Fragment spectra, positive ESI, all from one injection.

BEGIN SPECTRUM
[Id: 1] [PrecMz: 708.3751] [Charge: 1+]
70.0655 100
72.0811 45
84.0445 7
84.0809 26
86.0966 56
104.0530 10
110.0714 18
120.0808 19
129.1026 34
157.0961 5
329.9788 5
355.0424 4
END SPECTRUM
Small ions: 129.1026 C6H13N2O+, 120.0808 C8H10N+, 110.0714 C5H8N3+, 86.0966 C5H12N+, 84.0809 C5H10N+, 84.0445 C4H6NO+, 72.0811 C4H10N+, 70.0655 C4H8N+. RT 204 s.

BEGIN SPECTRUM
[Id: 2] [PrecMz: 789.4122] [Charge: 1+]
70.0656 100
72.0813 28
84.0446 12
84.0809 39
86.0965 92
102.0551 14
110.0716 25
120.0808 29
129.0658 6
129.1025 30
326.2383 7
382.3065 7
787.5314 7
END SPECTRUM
Small ions: 129.1025 C6H13N2O+, 129.0658 C5H9N2O2+, 120.0808 C8H10N+, 102.0551 C4H8NO2+, 86.0965 C5H12N+, 84.0809 C5H10N+, 84.0446 C4H6NO+, 72.0813 C4H10N+, 70.0656 C4H8N+. RT 219 s.

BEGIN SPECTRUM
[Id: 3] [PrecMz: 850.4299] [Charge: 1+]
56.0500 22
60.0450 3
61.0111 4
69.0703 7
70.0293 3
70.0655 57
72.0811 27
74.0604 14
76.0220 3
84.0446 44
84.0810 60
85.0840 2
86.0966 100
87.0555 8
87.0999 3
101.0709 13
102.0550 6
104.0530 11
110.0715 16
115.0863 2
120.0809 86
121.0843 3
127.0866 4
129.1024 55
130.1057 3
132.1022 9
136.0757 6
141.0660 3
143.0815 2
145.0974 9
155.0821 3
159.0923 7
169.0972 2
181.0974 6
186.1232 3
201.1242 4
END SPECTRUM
Small ions: 159.0923 C10H11N2+, 145.0974 C6H13N2O2+, 136.0757 C8H10NO+, 132.1022 C6H14NO2+, 129.1024 C6H13N2O+, 120.0809 C8H10N+, 102.0550 C4H8NO2+, 101.0709 C4H9N2O+, 87.0555 C3H7N2O+, 86.0966 C5H12N+, 84.0810 C5H10N+, 84.0446 C4H6NO+, 74.0604 C3H8NO+, 72.0811 C4H10N+, 70.0655 C4H8N+, 69.0703 C5H9+, 56.0500 C3H6N+. RT 244 s.

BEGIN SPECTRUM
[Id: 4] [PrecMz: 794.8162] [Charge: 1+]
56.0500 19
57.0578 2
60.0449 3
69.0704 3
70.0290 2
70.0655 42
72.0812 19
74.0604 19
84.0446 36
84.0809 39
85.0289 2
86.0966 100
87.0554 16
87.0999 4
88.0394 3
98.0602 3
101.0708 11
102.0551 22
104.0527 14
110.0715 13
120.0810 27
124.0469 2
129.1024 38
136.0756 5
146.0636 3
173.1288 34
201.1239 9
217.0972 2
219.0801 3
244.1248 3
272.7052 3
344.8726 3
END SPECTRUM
Small ions: 173.1288 C8H17N2O2+, 129.1024 C6H13N2O+, 120.0810 C8H10N+, 110.0715 C5H8N3+, 102.0551 C4H8NO2+, 101.0708 C4H9N2O+, 87.0554 C3H7N2O+, 86.0966 C5H12N+, 84.0809 C5H10N+, 84.0446 C4H6NO+, 74.0604 C3H8NO+, 72.0812 C4H10N+, 70.0655 C4H8N+, 56.0500 C3H6N+. RT 244 s.

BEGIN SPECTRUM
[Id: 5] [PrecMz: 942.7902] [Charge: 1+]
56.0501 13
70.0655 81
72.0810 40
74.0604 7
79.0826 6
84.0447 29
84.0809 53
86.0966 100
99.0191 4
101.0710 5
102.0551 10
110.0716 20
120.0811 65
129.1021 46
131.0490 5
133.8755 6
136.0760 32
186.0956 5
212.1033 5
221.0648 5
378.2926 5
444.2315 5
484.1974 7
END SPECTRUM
Small ions: 136.0760 C8H10NO+, 120.0811 C8H10N+, 102.0551 C4H8NO2+, 86.0966 C5H12N+, 84.0809 C5H10N+, 84.0447 C4H6NO+, 74.0604 C3H8NO+, 72.0810 C4H10N+, 70.0655 C4H8N+, 56.0501 C3H6N+. RT 257 s.

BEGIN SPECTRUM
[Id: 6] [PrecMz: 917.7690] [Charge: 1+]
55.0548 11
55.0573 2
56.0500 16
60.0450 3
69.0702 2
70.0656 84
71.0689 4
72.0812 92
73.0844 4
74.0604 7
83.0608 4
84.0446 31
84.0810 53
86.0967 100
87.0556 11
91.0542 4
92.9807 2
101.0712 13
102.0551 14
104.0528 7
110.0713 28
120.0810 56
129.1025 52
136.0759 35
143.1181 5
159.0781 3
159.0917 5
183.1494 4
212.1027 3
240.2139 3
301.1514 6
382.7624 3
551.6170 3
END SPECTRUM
Small ions: 159.0917 C10H11N2+, 136.0759 C8H10NO+, 129.1025 C6H13N2O+, 120.0810 C8H10N+, 110.0713 C5H8N3+, 102.0551 C4H8NO2+, 101.0712 C4H9N2O+, 87.0556 C3H7N2O+, 86.0967 C5H12N+, 84.0810 C5H10N+, 84.0446 C4H6NO+, 74.0604 C3H8NO+, 72.0812 C4H10N+, 70.0656 C4H8N+, 56.0500 C3H6N+, 55.0548 C4H7+. RT 264 s.

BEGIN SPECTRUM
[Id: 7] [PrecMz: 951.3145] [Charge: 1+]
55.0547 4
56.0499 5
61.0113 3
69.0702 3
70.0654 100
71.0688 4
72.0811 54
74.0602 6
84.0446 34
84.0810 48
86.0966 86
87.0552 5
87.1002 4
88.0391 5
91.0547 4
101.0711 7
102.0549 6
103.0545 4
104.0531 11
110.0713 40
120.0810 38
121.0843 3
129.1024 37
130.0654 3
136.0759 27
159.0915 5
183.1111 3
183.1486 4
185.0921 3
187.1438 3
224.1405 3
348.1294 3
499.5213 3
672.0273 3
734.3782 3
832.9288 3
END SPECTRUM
Small ions: 136.0759 C8H10NO+, 129.1024 C6H13N2O+, 120.0810 C8H10N+, 110.0713 C5H8N3+, 102.0549 C4H8NO2+, 101.0711 C4H9N2O+, 86.0966 C5H12N+, 84.0810 C5H10N+, 84.0446 C4H6NO+, 74.0602 C3H8NO+, 72.0811 C4H10N+, 70.0654 C4H8N+. RT 270 s.

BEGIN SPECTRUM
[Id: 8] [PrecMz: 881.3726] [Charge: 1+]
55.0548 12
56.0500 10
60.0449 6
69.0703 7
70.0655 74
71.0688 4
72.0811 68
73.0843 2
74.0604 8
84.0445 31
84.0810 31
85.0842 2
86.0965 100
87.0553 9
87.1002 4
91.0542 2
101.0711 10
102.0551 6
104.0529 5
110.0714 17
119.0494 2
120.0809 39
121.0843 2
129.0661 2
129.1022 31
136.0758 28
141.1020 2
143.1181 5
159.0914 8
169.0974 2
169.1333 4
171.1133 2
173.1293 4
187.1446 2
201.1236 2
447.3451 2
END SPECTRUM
Small ions: 159.0914 C10H11N2+, 136.0758 C8H10NO+, 129.1022 C6H13N2O+, 120.0809 C8H10N+, 110.0714 C5H8N3+, 102.0551 C4H8NO2+, 101.0711 C4H9N2O+, 87.0553 C3H7N2O+, 86.0965 C5H12N+, 84.0810 C5H10N+, 84.0445 C4H6NO+, 74.0604 C3H8NO+, 72.0811 C4H10N+, 70.0655 C4H8N+, 69.0703 C5H9+, 60.0449 C2H6NO+, 56.0500 C3H6N+, 55.0548 C4H7+. RT 279 s.

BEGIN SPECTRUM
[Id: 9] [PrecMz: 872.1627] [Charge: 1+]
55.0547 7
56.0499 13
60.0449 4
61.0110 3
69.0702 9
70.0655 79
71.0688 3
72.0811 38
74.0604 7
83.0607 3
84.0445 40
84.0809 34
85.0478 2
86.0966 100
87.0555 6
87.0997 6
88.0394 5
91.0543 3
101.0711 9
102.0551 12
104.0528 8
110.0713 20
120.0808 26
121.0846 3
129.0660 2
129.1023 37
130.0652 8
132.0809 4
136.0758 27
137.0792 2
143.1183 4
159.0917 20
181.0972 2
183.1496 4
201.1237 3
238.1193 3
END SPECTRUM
Small ions: 159.0917 C10H11N2+, 136.0758 C8H10NO+, 130.0652 C9H8N+, 129.1023 C6H13N2O+, 120.0808 C8H10N+, 110.0713 C5H8N3+, 102.0551 C4H8NO2+, 101.0711 C4H9N2O+, 88.0394 C3H6NO2+, 87.0555 C3H7N2O+, 86.0966 C5H12N+, 84.0809 C5H10N+, 84.0445 C4H6NO+, 74.0604 C3H8NO+, 72.0811 C4H10N+, 70.0655 C4H8N+, 69.0702 C5H9+, 56.0499 C3H6N+, 55.0547 C4H7+. RT 293 s.

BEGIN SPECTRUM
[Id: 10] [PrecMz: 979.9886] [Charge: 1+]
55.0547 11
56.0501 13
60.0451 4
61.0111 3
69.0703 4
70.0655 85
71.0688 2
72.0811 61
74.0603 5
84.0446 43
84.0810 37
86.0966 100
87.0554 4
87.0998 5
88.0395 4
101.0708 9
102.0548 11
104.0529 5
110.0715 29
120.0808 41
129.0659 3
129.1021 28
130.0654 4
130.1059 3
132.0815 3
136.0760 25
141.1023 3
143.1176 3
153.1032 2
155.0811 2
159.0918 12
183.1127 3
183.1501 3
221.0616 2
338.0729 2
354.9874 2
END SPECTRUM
Small ions: 159.0918 C10H11N2+, 136.0760 C8H10NO+, 120.0808 C8H10N+, 102.0548 C4H8NO2+, 101.0708 C4H9N2O+, 86.0966 C5H12N+, 84.0810 C5H10N+, 84.0446 C4H6NO+, 74.0603 C3H8NO+, 72.0811 C4H10N+, 70.0655 C4H8N+, 56.0501 C3H6N+, 55.0547 C4H7+. RT 293 s.

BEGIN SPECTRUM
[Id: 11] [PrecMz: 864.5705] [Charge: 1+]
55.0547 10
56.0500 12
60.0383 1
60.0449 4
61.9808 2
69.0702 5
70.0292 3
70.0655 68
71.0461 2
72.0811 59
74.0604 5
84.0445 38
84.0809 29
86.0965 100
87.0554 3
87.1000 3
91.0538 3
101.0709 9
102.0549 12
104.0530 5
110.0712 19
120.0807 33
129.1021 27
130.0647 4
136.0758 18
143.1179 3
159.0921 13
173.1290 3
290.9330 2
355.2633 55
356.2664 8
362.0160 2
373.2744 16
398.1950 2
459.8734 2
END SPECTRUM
Small ions: 159.0921 C10H11N2+, 136.0758 C8H10NO+, 120.0807 C8H10N+, 110.0712 C5H8N3+, 102.0549 C4H8NO2+, 101.0709 C4H9N2O+, 86.0965 C5H12N+, 84.0809 C5H10N+, 84.0445 C4H6NO+, 72.0811 C4H10N+, 70.0655 C4H8N+, 56.0500 C3H6N+, 55.0547 C4H7+. RT 295 s.

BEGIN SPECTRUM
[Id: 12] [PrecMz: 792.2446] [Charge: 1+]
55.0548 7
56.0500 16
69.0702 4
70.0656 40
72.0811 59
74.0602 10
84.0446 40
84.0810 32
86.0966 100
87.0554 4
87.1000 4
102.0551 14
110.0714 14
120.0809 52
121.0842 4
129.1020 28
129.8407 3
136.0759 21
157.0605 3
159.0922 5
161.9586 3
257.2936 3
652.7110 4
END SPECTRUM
Small ions: 136.0759 C8H10NO+, 120.0809 C8H10N+, 110.0714 C5H8N3+, 102.0551 C4H8NO2+, 86.0966 C5H12N+, 84.0810 C5H10N+, 84.0446 C4H6NO+, 74.0602 C3H8NO+, 72.0811 C4H10N+, 70.0656 C4H8N+, 56.0500 C3H6N+, 55.0548 C4H7+. RT 299 s.

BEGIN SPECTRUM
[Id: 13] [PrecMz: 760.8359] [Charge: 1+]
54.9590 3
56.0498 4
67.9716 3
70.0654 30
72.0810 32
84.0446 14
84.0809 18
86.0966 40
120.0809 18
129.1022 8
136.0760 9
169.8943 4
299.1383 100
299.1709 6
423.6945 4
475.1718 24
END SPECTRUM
Small ions: 136.0760 C8H10NO+, 120.0809 C8H10N+, 86.0966 C5H12N+, 84.0809 C5H10N+, 84.0446 C4H6NO+, 72.0810 C4H10N+, 70.0654 C4H8N+. RT 316 s.

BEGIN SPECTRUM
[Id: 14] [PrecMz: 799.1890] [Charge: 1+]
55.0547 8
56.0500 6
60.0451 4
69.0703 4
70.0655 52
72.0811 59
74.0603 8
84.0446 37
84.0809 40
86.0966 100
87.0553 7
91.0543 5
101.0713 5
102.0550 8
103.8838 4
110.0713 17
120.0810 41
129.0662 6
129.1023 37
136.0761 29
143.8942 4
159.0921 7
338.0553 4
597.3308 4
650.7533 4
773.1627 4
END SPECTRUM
Small ions: 159.0921 C10H11N2+, 136.0761 C8H10NO+, 129.1023 C6H13N2O+, 129.0662 C5H9N2O2+, 120.0810 C8H10N+, 110.0713 C5H8N3+, 102.0550 C4H8NO2+, 101.0713 C4H9N2O+, 91.0543 C7H7+, 87.0553 C3H7N2O+, 86.0966 C5H12N+, 84.0809 C5H10N+, 84.0446 C4H6NO+, 74.0603 C3H8NO+, 72.0811 C4H10N+, 70.0655 C4H8N+, 56.0500 C3H6N+, 55.0547 C4H7+. RT 317 s.

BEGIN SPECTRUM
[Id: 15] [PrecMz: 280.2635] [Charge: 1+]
55.0548 5 = C4H7+
56.0500 5 = C3H6N+
67.0547 9 = C5H7+
69.0702 5 = C5H9+
81.0701 13 = C6H9+
82.9452 14
83.0855 2 = C6H11+
84.9600 3
86.0603 3 = C4H8NO+
90.9767 5
93.0701 3 = C7H9+
95.0856 15 = C7H11+
109.1013 4 = C8H13+
216.9504 3
234.9610 4
250.2527 5 = C17H32N+ loss of CH2O
262.2532 5 = C18H32N+ loss of H2O
280.2635 100 = precursor
END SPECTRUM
Best ion formula, uncertain: C18H34NO+. RT 328 s.
